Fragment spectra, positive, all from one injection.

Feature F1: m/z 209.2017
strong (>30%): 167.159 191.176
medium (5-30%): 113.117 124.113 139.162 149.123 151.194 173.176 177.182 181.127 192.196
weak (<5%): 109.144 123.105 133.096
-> Reads as siloxane background ion. This scan alone may not settle the call. Eluted at 10.8 min.

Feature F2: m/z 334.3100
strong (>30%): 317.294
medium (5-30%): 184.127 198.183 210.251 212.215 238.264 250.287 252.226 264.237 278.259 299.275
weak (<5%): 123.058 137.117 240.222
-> Best ion formula, uncertain: C22H40NO+. This scan alone may not settle the call. Some main peaks are unassigned, so the spectrum may be mixed. Eluted at 10.7 min.

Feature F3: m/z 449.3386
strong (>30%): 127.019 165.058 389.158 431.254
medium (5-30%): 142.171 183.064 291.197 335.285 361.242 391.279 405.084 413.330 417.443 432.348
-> Best ion formula, uncertain: C26H45N2O4+. This scan alone may not settle the call. Eluted at 11.2 min.

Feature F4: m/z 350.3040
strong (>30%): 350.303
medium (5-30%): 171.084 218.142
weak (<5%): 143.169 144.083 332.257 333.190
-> Composition C20H41NNaO2+; not identified further. Another ion of the same compound would help confirm this. Eluted at 10.9 min.

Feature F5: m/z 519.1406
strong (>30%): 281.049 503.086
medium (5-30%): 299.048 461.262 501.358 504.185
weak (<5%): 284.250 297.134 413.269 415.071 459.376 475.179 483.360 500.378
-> Reads as siloxane background ion. This scan alone may not settle the call. Eluted at 11.1 min.

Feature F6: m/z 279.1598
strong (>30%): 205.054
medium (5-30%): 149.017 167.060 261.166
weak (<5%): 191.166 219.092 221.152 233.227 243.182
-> Composition C16H23O4+; not identified further. This scan alone may not settle the call. Some main peaks are unassigned, so the spectrum may be mixed. Eluted at 11.3 min.

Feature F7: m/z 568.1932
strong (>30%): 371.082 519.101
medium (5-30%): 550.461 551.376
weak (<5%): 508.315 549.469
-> Reads as siloxane background ion. This scan alone may not settle the call. Eluted at 11.0 min.

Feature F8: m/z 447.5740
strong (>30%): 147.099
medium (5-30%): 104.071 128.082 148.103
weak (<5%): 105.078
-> By mass alone: 128.082 C5H10N3O+, 104.071 C4H10NO2+. Eluted at 11.7 min.

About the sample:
Mass spectrometer: LTQ Velos ETD
Sample: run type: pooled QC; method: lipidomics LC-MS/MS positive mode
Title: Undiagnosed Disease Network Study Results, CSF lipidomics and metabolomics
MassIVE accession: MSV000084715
